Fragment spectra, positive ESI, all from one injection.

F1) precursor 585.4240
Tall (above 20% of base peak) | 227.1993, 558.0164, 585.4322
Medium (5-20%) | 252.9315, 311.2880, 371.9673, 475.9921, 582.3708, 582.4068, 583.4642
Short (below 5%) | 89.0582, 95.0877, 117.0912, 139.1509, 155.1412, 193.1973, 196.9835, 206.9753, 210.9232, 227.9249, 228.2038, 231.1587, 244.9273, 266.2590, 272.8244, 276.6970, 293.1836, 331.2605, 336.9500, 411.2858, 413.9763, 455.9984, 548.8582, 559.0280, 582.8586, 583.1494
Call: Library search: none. Formula: undetermined. Fragments with one fitting formula: 117.0912 C6H13O2+. Eluted at 512 s.

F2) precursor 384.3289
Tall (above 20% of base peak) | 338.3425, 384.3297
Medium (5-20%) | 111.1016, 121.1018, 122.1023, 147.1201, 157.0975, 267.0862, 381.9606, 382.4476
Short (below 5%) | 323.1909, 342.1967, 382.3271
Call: Ion formula probably C23H46NOS+. Eluted at 500 s.

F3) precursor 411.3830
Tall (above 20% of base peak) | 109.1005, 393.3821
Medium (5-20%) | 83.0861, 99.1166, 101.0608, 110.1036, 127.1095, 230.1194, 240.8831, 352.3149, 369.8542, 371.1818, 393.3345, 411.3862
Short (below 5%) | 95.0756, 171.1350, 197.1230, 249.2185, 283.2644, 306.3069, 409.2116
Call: Likely formula C26H50O3 ([M+H]+, ion C26H51O3+). This scan alone may not settle the call. Confidence 0.75. Eluted at 502 s.
Annotated peaks: 411.3862 C26H51O3+ (precursor) | 109.1005 C8H13+ | 99.1166 C7H15+ | 83.0861 C6H11+

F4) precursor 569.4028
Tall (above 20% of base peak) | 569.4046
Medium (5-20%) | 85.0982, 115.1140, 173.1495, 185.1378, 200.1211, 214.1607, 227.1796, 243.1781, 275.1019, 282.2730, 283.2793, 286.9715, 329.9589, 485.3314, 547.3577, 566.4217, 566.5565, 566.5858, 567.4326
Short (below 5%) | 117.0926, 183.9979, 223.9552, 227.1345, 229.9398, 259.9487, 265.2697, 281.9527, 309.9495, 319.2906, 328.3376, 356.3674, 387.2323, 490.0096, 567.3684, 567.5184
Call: Ion formula probably C30H58NaO8+. This scan alone may not settle the call. Eluted at 512 s.

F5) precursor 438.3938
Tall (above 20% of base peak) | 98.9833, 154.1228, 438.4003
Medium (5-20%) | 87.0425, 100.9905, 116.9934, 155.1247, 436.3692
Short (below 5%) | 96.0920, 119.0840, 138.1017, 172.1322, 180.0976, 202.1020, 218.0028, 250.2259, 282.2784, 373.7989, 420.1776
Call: Ion formula probably C27H52NO3+. This scan alone may not settle the call. Confidence 0.58. Eluted at 502 s.
Annotated peaks: 154.1228 C9H16NO+

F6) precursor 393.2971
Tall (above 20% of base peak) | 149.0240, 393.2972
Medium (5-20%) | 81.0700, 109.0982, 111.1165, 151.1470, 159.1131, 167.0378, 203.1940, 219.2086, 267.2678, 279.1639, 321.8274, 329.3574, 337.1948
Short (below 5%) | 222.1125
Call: Ion formula probably C24H41O4+. This scan alone may not settle the call. Confidence 0.67. Eluted at 501 s.
Possible structures for C24H40O4 [M+H]+ (probability): Muqubilin, CC(=CCCC1(C)CCC(C(C)C(=O)O)OO1)CCC1=C(C)CCCC1(C)C 23% | C=C1CCCC2C1(C)CCC(C)C2(C)CCC1(C)CCC(C(C)C(=O)O)OO1 10% | diacarperoxide D, CC1=C(CCC2(C)CCC(C(C)C(=O)O)OO2)C2(C)CCCC(C)(C)C2CC1 3% | something else 64%
Annotated peaks: 393.2972 C24H41O4+ (precursor) | 267.2678 C18H35O+ | 151.1470 C11H19+ | 149.0240 C8H5O3+ | 111.1165 C8H15+ | 81.0700 C6H9+

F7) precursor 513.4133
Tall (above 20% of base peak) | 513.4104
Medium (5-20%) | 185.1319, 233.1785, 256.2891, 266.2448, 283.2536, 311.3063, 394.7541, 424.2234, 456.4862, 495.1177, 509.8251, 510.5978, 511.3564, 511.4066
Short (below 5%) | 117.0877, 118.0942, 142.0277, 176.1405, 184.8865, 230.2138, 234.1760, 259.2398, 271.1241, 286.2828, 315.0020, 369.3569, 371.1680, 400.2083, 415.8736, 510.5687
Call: Ion formula probably C28H58NaO6+. This ion alone may not settle the call. Eluted at 512 s.

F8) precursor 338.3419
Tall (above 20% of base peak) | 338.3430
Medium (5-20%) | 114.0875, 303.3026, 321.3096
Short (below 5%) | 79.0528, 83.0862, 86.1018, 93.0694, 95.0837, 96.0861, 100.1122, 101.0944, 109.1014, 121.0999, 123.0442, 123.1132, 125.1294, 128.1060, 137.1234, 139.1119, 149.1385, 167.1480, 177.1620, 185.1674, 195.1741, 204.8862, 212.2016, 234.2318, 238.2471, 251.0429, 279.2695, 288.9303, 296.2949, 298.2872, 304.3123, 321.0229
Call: Composition C22H44NO+; not identified further. Eluted at 500 s.

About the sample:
Species: Homo sapiens
MS platform: maXis impact HD
Preparation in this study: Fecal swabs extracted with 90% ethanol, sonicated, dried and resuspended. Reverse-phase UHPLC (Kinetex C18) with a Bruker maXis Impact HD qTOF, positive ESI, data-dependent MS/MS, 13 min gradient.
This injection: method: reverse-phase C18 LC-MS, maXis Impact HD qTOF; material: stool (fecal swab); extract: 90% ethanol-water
Dataset: American Gut Phase 1 - Metabolomics
Tags: human, stool, fecal, metabolome
MassIVE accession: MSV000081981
